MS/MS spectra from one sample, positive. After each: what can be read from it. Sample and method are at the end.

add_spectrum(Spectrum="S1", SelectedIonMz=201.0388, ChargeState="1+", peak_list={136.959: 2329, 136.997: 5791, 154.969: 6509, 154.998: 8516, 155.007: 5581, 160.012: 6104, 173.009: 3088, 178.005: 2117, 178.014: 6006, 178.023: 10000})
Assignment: Neutral losses: C2H4 to 173.009, C2H6O to 154.998. Fragments with one fitting formula: 173.009 C6H5O6+. No formula scored well. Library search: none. Retention time: 20.7 min. Energy setting: 35.

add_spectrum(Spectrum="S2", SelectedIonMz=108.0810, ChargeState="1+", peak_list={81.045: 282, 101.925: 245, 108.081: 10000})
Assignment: Best ion formula, uncertain: C7H10N+. Possibly formed in the source. Retention time: 20.7 min. Energy setting: 35.

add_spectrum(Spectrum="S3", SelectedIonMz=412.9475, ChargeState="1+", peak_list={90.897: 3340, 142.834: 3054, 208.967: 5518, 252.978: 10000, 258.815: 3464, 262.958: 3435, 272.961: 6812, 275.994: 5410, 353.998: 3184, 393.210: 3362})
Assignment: Reads as inorganic or metal-containing ion. Retention time: 20.8 min. Energy setting: 35.

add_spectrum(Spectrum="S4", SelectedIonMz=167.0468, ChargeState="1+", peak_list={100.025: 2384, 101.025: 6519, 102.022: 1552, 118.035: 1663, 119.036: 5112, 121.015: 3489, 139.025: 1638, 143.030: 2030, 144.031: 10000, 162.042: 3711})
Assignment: No formula scored well. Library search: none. The spectrum may be mixed. Retention time: 20.8 min. Energy setting: 35.

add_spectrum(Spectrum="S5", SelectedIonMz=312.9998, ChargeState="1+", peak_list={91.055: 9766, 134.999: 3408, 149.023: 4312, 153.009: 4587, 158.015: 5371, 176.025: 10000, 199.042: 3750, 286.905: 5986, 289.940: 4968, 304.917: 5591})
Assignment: Fragments with one fitting formula: 149.023 C8H5O3+, 91.055 C7H7+. Often a marker: 149.023 (phthalate), 91.055 (benzyl or tropylium); isomers are possible. No formula scored well. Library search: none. Retention time: 20.8 min. Energy setting: 35.

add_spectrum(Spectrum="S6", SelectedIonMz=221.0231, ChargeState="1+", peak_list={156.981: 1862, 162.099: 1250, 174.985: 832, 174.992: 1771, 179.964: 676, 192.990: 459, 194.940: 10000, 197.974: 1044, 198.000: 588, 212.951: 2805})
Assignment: Reads as inorganic or metal-containing ion. Retention time: 20.8 min. Energy setting: 35.

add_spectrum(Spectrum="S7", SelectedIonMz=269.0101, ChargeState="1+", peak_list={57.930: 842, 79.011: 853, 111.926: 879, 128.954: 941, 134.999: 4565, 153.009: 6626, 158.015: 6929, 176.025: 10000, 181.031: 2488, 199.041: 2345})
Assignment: Reads as metal adduct ion. Retention time: 20.9 min. Energy setting: 35.

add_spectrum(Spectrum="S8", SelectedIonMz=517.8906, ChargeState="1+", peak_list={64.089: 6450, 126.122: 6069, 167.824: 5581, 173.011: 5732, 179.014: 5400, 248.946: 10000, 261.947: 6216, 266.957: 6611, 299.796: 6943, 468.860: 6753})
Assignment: Reads as inorganic or metal-containing ion. Retention time: 20.9 min. Energy setting: 35.

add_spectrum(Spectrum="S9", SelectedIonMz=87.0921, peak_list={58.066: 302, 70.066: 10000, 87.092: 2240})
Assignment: Neutral losses: NH3 to 70.066. Ion C4H11N2+, likely [M+H]+ of C4H10N2; structure open. Retention time: 20.9 min. Energy setting: 35.
Chance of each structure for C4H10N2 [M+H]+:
2-methylprop-1-ene-1,1-diamine, CC(C)=C(N)N 11%
1-imino-2-methylpropan-2-amine, CC(C)(N)C=N 4%
but-3-ene-1,1-diamine, C=CCC(N)N 4%
2-(methylideneamino)propan-2-amine, C=NC(C)(C)N 4%
pyrrolidin-3-amine, NC1CCNC1 3%
other 74%

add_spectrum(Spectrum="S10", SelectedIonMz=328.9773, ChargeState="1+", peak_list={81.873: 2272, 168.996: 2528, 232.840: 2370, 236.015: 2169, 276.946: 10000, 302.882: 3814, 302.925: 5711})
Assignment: Reads as inorganic or metal-containing ion. Retention time: 20.9 min. Energy setting: 35.

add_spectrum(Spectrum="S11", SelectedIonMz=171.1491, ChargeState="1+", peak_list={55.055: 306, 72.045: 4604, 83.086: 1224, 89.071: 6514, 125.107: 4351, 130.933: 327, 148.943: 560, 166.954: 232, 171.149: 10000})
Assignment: Neutral losses: C2H6O to 125.107. [M+H]+ of C9H18N2O; best candidate, uncertain: 3-Cyclohexyl-1,1-dimethylurea, CN(C)C(=O)NC1CCCCC1. Retention time: 20.9 min. Energy setting: 35.
Chance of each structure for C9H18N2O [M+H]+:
3-Cyclohexyl-1,1-dimethylurea, CN(C)C(=O)NC1CCCCC1 67%
other 33%

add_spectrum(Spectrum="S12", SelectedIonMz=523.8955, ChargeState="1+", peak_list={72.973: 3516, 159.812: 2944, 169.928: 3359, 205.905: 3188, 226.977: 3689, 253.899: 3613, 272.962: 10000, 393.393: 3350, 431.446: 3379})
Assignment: Reads as inorganic or metal-containing ion. Retention time: 21.0 min. Energy setting: 35.

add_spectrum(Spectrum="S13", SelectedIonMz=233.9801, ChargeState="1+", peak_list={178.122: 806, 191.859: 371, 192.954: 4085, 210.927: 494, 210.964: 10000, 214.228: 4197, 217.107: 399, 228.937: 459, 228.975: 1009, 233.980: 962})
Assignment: Reads as inorganic or metal-containing ion. Retention time: 21.0 min. Energy setting: 35.

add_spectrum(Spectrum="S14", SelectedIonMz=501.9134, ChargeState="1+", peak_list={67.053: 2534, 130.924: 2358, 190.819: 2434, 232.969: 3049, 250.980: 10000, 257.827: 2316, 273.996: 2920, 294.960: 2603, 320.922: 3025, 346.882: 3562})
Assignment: Reads as inorganic or metal-containing ion. Retention time: 21.0 min. Energy setting: 35.

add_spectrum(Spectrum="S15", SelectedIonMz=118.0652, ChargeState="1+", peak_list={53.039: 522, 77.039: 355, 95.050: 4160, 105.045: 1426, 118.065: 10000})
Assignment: Best ion formula, uncertain: C8H8N+. Retention time: 21.0 min. Energy setting: 35.

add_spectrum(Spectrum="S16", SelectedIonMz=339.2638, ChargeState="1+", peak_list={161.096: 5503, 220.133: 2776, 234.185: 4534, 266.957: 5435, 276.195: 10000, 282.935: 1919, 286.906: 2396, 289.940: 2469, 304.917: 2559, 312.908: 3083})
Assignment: No formula scored well. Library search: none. Retention time: 21.0 min. Energy setting: 35.

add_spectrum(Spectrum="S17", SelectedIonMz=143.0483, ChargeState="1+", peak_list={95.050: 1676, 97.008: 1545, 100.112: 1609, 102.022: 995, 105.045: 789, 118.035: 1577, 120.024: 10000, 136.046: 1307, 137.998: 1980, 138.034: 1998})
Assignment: Neutral losses: C2H6O to 97.008. Fragments with one fitting formula: 95.050 C6H7O+. No formula scored well. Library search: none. Retention time: 21.1 min. Energy setting: 35.

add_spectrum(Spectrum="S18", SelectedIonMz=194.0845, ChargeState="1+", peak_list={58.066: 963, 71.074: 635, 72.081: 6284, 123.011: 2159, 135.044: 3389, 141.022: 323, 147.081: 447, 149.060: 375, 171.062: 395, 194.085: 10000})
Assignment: Fragment formulas: 123.011 C3H7O3S+, 72.081 C4H10N+. Best ion formula, uncertain: C7H16NO3S+. Retention time: 21.1 min. Energy setting: 35.

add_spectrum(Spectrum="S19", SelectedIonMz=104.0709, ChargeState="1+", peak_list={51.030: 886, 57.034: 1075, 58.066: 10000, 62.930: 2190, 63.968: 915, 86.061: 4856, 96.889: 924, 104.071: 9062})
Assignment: Neutral losses: H2O to 86.061, CH2O2 to 58.066. [M+H]+ of C4H9NO2; a weak lead is 3-aminoisobutanoic acid, CC(CN)C(=O)O or something close to it. Retention time: 21.1 min. Energy setting: 35.
Chance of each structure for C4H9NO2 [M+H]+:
3-aminoisobutanoic acid, CC(CN)C(=O)O 35%
other 65%

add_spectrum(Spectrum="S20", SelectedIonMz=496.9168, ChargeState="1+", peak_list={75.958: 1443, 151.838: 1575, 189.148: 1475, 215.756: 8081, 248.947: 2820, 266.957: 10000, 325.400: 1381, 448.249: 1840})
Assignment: Reads as inorganic or metal-containing ion. A better scan would help confirm this. Retention time: 21.2 min. Energy setting: 35.

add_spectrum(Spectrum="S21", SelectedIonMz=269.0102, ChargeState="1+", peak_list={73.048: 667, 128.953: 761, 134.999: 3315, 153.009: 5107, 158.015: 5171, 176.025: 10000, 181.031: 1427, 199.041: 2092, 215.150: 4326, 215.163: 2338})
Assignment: Reads as metal adduct ion. Retention time: 21.3 min. Energy setting: 35.

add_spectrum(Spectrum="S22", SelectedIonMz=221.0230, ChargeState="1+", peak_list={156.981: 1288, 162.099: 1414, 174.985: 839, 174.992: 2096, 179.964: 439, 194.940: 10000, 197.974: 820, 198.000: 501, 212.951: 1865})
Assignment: Reads as inorganic or metal-containing ion. Retention time: 21.3 min. Energy setting: 35.

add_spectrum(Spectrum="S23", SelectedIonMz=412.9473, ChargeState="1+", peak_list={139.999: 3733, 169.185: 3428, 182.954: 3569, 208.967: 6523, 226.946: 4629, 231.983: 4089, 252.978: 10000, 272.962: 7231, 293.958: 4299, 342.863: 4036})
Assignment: Reads as inorganic or metal-containing ion. Retention time: 21.3 min. Energy setting: 35.

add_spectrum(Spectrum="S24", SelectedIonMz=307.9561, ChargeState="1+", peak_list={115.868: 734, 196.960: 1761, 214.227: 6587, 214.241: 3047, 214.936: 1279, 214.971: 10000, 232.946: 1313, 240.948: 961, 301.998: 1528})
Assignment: Reads as inorganic or metal-containing ion. Retention time: 21.4 min. Energy setting: 35.

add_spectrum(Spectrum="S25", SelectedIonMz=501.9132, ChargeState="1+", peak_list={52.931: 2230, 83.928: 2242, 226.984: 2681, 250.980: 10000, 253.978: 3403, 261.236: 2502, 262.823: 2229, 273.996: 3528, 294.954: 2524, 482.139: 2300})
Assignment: Reads as inorganic or metal-containing ion. Retention time: 21.4 min. Energy setting: 35.

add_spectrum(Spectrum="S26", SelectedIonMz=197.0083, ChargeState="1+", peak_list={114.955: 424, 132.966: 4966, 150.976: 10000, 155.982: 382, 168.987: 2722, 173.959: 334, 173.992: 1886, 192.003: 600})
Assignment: Reads as inorganic or metal-containing ion. Retention time: 21.4 min. Energy setting: 35.

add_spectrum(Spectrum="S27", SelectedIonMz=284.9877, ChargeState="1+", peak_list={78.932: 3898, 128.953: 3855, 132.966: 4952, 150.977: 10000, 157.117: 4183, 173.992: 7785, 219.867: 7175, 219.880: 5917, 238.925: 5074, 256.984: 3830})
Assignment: Reads as inorganic or metal-containing ion. Retention time: 21.4 min. Energy setting: 35.

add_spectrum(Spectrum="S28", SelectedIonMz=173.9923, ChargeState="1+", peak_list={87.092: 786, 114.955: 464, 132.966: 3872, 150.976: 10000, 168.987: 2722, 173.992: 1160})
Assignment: Reads as inorganic or metal-containing ion. Retention time: 21.4 min. Energy setting: 35.

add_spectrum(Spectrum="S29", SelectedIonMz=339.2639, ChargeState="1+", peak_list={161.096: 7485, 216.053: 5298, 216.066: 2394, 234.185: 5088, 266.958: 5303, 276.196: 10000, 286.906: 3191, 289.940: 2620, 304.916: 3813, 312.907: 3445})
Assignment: No formula scored well. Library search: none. Retention time: 21.4 min. Energy setting: 35.

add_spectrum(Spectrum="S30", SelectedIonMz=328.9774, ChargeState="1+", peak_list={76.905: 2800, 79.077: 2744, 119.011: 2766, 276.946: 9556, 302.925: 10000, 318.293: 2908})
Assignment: Reads as inorganic or metal-containing ion. Retention time: 21.4 min. Energy setting: 35.

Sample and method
Instrument: Q Exactive
Method: HILIC positive mode DDA
Treatment: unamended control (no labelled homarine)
Time: 0 hours
Latitude and longitude as deposited: 48.15 N, 123.01 W
Setting: Puget Sound seawater, 8 m depth, summer
Material: marine particulate matter on filter
Study: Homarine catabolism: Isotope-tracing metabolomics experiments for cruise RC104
